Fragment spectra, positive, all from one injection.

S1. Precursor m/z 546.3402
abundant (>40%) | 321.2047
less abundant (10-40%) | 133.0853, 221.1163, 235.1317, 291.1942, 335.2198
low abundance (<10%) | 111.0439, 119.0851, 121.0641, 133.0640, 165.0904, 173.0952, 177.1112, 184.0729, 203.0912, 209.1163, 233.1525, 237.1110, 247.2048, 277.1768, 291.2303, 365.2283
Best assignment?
Ranked ion formulas (unconfirmed): C31H48NO7+ 0.85. Assuming C31H48NO7+: assigned ions: 335.2198 C20H31O4+, 321.2047 C19H29O4+, 291.2303 C19H31O2+, 291.1942 C18H27O3+, 247.2048 C17H27O+, 235.1317 C14H19O3+, 233.1525 C15H21O2+, 221.1163 C13H17O3+, 209.1163 C12H17O3+, 173.0952 C12H13O+, 165.0904 C10H13O2+, 133.0640 C9H9O+, 121.0641 C8H9O+, 119.0851 C9H11+. Retention 10.8 min.

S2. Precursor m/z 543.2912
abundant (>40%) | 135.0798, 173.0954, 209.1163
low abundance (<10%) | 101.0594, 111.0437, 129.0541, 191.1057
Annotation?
Tentative composition C31H43O8+. (p = 0.70). Retention 11.0 min.
Fragment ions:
- 209.1163 = C12H17O3+
- 173.0954 = C12H13O+
- 135.0798 = C9H11O+
- 129.0541 = C6H9O3+
- 111.0437 = C6H7O2+

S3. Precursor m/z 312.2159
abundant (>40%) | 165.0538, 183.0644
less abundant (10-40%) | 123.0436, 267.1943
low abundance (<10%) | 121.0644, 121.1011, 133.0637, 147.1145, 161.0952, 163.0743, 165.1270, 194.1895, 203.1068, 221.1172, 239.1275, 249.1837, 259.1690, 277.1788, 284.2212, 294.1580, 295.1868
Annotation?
Ion C17H30NO4+, likely [M+NH4]+ of C17H26O4; structure open. (p = 0.87). Retention 11.3 min.
Fragment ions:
- 284.2212 = C16H30NO3+
- 277.1788 = C17H25O3+
- 267.1943 = C16H27O3+
- 259.1690 = C17H23O2+
- 249.1837 = C16H25O2+
- 239.1275 = C13H19O4+
- 183.0644 = C9H11O4+
- 165.1270 = C11H17O+
- 165.0538 = C9H9O3+
- 161.0952 = C11H13O+
- 123.0436 = C7H7O2+

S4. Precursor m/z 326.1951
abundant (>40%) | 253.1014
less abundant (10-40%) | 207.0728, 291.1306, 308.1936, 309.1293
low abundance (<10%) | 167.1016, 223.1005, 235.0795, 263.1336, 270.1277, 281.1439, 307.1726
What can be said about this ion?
Ion formula C17H28NO5+; adduct and structure open. This scan alone may not settle the call. Much of the strong signal is not assigned to this ion. Retention 11.3 min.

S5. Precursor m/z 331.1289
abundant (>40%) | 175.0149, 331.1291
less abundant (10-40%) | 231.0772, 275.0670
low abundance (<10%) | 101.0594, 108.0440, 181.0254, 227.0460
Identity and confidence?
Tentative composition C15H24O6P+. (p = 0.50). Retention 11.4 min.
Fragment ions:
- 331.1291 = precursor
- 275.0670 = C11H16O6P+
- 231.0772 = C10H16O4P+
- 227.0460 = C10H12O4P+
- 175.0149 = C6H8O4P+
- 101.0594 = C5H9O2+
Structure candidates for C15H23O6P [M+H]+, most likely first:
- CCCCOP(=O)(OCC1(CO)COC1)Oc1ccccc1 (in silico), p=15%
- other, p=85%

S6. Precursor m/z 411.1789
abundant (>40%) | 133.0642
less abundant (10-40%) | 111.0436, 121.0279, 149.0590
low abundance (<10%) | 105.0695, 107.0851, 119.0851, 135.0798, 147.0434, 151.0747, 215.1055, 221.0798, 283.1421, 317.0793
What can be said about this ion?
Ranked ion formulas (unconfirmed): C24H27O6+ 0.78; C25H23N4O2+ 0.10. Assuming C24H27O6+: main product ions: 149.0590 C9H9O2+, 135.0798 C9H11O+, 133.0642 C9H9O+, 121.0279 C7H5O2+, 119.0851 C9H11+, 111.0436 C6H7O2+. Retention 11.4 min.

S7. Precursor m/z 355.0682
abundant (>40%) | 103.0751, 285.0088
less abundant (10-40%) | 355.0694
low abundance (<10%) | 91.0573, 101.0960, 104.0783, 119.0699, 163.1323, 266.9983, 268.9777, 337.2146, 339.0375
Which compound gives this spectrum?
Small ions: 119.0699 C5H11O3+, 103.0751 C5H11O2+. Retention 11.4 min.

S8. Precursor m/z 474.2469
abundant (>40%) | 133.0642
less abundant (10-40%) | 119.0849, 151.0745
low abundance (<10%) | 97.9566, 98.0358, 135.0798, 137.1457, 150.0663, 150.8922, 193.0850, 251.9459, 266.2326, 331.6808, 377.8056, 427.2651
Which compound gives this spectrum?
Tentative composition C26H36NO7+. This scan alone may not settle the call. (p = 0.73). Retention 11.5 min.
Fragment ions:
- 193.0850 = C11H13O3+
- 151.0745 = C9H11O2+
- 135.0798 = C9H11O+
- 133.0642 = C9H9O+
- 119.0849 = C9H11+

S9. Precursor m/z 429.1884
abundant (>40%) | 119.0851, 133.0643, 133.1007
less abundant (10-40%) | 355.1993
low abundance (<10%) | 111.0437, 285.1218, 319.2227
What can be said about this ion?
Tentative composition C24H29O7+. (p = 0.64). Retention 11.5 min.
Fragment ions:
- 133.1007 = C10H13+
- 133.0643 = C9H9O+
- 119.0851 = C9H11+

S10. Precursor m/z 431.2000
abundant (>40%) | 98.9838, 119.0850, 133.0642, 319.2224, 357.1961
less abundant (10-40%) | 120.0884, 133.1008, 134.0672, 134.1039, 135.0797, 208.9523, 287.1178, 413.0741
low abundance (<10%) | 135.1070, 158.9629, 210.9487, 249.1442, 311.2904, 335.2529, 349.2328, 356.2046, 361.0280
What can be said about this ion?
Tentative composition C22H32NaO7+. This scan alone may not settle the call. Retention 11.5 min.

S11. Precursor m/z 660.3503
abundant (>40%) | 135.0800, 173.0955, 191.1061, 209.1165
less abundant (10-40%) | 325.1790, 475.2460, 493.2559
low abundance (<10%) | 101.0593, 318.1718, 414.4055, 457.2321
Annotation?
[M+NH4]+ of C39H46O8, probably CC(C)(c1ccc(OCC(O)CO)cc1)c1ccc(OCC(O)COc2ccc(C(C)(C)c3ccc(OCC4CO4)cc3)cc2)cc1. (p = 0.77). Retention 11.6 min.
Fragment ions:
- 493.2559 = C30H37O6+
- 475.2460 = C30H35O5+
- 325.1790 = C21H25O3+
- 209.1165 = C12H17O3+ (*C(C)(C)c1ccc(OCC(O)CO)cc1)
- 191.1061 = C12H15O2+ (*C(C)(C)c1ccc(OCC2CO2)cc1)
- 173.0955 = C12H13O+
- 135.0800 = C9H11O+
- 101.0593 = C5H9O2+
Structure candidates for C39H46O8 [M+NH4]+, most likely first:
- CC(C)(c1ccc(OCC(O)CO)cc1)c1ccc(OCC(O)COc2ccc(C(C)(C)c3ccc(OCC4CO4)cc3)cc2)cc1, p=77%
- other, p=23%

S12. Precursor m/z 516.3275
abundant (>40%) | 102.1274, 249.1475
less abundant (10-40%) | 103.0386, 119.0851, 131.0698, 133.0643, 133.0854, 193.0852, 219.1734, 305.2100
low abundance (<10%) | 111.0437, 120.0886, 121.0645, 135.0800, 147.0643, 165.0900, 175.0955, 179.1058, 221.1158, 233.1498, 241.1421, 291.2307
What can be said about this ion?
Ranked ion formulas (unconfirmed): C30H46NO6+ 0.20. Small ions: 135.0800 C9H11O+, 133.0854 C6H13O3+, 131.0698 C6H11O3+, 121.0645 C8H9O+, 119.0851 C9H11+, 103.0386 C4H7O3+, 102.1274 C6H16N+. Retention 11.7 min.

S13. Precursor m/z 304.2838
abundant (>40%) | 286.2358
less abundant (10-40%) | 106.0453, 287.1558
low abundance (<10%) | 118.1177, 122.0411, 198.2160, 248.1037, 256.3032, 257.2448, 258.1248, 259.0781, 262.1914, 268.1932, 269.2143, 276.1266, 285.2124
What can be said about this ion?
Ion formula C17H38NO3+; adduct and structure open. This scan alone may not settle the call. Much of the strong signal is not assigned to this ion. Retention 11.8 min.

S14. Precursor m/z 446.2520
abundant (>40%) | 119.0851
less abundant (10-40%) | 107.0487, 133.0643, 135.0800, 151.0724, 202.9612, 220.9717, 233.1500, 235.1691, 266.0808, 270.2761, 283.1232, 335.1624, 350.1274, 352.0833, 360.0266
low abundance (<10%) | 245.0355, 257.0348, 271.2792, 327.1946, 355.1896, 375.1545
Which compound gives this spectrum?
Tentative composition C25H36NO6+. (p = 0.53). Retention 11.8 min.
Fragment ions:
- 355.1896 = C22H27O4+
- 335.1624 = C22H23O3+
- 327.1946 = C21H27O3+
- 235.1691 = C15H23O2+
- 135.0800 = C9H11O+
- 133.0643 = C9H9O+
- 119.0851 = C9H11+
- 107.0487 = C7H7O+

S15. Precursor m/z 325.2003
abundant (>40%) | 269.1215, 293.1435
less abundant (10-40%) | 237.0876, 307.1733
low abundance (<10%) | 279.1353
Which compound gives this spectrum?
Tentative composition C18H29O5+. This scan alone may not settle the call. Much of the strong signal is not assigned to this ion. Retention 11.8 min.

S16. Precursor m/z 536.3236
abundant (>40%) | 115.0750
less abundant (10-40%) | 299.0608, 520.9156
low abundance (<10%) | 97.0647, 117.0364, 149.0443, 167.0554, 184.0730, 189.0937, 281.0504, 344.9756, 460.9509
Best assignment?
Ranked ion formulas (unconfirmed): C26H50NO8S+ 0.11. Small ions: 115.0750 C6H11O2+. Retention 11.9 min.

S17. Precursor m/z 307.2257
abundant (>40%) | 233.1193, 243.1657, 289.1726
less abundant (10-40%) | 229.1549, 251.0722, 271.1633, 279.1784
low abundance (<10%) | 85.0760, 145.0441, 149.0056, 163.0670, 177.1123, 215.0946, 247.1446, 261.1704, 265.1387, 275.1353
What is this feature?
Ion formula C19H31O3+; adduct and structure open. This scan alone may not settle the call. Much of the strong signal is not assigned to this ion. Retention 11.9 min.

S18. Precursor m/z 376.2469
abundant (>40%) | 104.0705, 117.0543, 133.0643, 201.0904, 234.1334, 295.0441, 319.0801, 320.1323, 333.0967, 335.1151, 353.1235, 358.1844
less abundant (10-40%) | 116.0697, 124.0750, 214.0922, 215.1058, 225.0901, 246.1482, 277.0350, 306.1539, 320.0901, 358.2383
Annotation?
Tentative composition C22H34NO4+. Retention 12.0 min.

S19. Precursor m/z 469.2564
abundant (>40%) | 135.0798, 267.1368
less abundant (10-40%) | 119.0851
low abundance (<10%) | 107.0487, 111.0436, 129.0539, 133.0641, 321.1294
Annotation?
Tentative composition C28H37O6+. This scan alone may not settle the call. (p = 0.81). Retention 12.0 min.
Fragment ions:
- 267.1368 = C18H19O2+
- 135.0798 = C9H11O+
- 119.0851 = C9H11+
- 111.0436 = C6H7O2+
- 107.0487 = C7H7O+

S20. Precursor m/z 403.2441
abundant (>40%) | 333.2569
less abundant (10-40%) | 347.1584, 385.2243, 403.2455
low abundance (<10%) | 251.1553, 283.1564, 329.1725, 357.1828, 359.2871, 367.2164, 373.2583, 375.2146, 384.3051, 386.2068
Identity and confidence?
Tentative composition C22H36NaO5+. Another ion of the same compound would help confirm this. Much of the strong signal is not assigned to this ion. Retention 12.1 min.

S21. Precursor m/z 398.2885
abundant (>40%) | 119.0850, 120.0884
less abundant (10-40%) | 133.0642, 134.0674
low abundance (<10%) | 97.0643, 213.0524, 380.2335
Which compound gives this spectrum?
Tentative composition C22H40NO5+. This scan alone may not settle the call. (p = 0.74). Retention 12.2 min.
Fragment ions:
- 133.0642 = C9H9O+
- 119.0850 = C9H11+

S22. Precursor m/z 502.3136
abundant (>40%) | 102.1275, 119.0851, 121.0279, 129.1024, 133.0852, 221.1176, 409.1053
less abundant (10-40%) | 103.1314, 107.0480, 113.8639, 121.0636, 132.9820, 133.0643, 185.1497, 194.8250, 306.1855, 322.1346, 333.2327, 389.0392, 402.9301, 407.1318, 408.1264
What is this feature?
Tentative composition C29H44NO6+. Retention 12.2 min.

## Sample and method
Source: Homo sapiens
Acquired on: LTQ Orbitrap Velos
Preparation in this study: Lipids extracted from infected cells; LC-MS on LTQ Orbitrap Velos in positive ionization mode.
Time: 24 h post-infection
Dose: MOI 5
Method: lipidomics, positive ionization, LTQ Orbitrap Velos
Treatment: mock infection
Material: cells
Strain: 2B4
Dataset: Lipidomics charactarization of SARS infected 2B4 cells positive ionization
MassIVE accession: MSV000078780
